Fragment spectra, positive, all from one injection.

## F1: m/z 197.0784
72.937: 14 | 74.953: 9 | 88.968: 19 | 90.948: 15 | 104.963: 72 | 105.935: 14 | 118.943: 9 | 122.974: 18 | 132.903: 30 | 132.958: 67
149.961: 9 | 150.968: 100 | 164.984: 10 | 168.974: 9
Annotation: Reads as inorganic or metal-containing ion. Estimated probability 0.80. tR 8.8 min.

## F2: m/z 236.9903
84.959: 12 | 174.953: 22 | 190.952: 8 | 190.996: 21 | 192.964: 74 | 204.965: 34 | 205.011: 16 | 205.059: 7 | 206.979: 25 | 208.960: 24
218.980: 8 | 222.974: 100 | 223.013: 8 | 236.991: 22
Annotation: Reads as inorganic or metal-containing ion. Estimated probability 0.80. tR 8.8 min.

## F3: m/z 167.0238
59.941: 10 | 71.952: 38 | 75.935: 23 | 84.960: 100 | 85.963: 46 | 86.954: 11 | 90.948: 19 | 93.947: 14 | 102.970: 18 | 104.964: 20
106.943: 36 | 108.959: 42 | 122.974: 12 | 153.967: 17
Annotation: Reads as inorganic or metal-containing ion. Estimated probability 0.80. tR 8.8 min.

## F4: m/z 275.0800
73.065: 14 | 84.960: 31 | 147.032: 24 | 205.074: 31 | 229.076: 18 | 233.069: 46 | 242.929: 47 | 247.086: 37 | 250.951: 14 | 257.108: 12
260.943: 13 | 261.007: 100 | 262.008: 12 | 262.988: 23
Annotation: Likely calcium adduct ion: CaC11H18NO3Na+. Estimated probability 0.54. tR 8.8 min.

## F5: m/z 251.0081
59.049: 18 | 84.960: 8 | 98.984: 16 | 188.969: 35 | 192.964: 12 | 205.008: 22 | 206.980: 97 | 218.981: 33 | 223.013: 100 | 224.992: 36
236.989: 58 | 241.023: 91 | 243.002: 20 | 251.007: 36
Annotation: Mass differences fit CO to 223.013, CH4O to 218.981. No formula scored well. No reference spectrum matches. tR 8.8 min.

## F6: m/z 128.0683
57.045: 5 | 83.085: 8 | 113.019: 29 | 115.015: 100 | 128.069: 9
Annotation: Composition C4H11NNaO2+; not identified further. Another ion of the same compound would help confirm this. Some main peaks are unassigned, so the spectrum may be mixed. tR 8.8 min.

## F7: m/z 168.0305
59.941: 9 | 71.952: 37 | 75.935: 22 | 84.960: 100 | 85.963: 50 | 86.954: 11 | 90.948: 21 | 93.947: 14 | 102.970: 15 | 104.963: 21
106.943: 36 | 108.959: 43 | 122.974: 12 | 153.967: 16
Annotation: Reads as inorganic or metal-containing ion. Estimated probability 0.80. tR 8.8 min.

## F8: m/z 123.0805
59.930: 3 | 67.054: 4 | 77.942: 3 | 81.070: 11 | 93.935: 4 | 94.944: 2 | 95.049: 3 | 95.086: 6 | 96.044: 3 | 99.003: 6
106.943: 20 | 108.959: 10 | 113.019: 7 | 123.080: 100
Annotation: Likely formula C8H10O ([M+H]+, ion C8H11O+). tR 8.8 min.

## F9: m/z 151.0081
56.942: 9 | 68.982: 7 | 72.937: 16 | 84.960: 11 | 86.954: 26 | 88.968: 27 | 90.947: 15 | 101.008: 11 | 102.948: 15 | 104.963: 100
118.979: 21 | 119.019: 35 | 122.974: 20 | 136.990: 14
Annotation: Reads as inorganic or metal-containing ion. Estimated probability 0.80. tR 8.8 min.

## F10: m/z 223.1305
84.960: 12 | 145.966: 4 | 149.961: 5 | 162.994: 4 | 163.976: 7 | 177.964: 8 | 191.022: 4 | 191.104: 100 [C10H16NaO2+] | 223.130: 71 [precursor]
Annotation: Tentative composition C11H20NaO3+. Estimated probability 0.89. tR 8.8 min.
Ranked candidates for C11H20O3 [M+Na]+: 0.17 5-hydroxy-2-methoxy-2,6,6-trimethylhept-4-en-3-one, COC(C)(C)C(=O)C=C(O)C(C)(C)C; 0.83 none of these

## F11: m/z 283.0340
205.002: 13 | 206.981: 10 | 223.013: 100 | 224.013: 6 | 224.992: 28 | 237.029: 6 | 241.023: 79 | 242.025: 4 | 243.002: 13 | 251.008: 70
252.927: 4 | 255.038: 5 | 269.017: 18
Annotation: Reads as metal adduct ion. Estimated probability 0.59. tR 8.8 min.

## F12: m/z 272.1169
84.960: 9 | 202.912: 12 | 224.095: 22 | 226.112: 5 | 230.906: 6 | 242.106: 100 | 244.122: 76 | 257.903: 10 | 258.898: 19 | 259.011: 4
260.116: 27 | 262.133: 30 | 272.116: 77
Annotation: Mass differences fit CO to 244.122, CH2O to 242.106. No formula scored well. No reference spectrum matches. tR 8.8 min.

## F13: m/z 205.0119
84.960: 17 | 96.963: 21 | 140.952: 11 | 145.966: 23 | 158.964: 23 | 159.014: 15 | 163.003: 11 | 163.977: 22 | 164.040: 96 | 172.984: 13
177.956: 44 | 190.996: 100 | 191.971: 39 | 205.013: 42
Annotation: Reads as inorganic or metal-containing ion. Estimated probability 0.80. tR 8.8 min.

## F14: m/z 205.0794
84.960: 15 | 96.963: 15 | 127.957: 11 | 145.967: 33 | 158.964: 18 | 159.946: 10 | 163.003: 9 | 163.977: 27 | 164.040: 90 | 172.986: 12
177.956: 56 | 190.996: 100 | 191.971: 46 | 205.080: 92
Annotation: Tentative composition C11H13N2S+. The call may need more than this one scan. Some main peaks are unassigned, so the spectrum may be mixed. tR 8.8 min.

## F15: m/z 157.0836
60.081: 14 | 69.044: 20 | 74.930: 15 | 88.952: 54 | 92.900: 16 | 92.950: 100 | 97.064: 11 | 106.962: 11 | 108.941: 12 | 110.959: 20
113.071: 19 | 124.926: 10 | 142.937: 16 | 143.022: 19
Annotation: Tentative composition C6H14NaO3+. The call may need more than this one scan. tR 8.8 min.

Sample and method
Sample origin: Mus musculus
Mass spectrometer: Q Exactive HF
Study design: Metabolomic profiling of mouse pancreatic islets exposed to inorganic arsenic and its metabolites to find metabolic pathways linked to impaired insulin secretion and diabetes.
Sample metadata: material: pancreatic islets
Project: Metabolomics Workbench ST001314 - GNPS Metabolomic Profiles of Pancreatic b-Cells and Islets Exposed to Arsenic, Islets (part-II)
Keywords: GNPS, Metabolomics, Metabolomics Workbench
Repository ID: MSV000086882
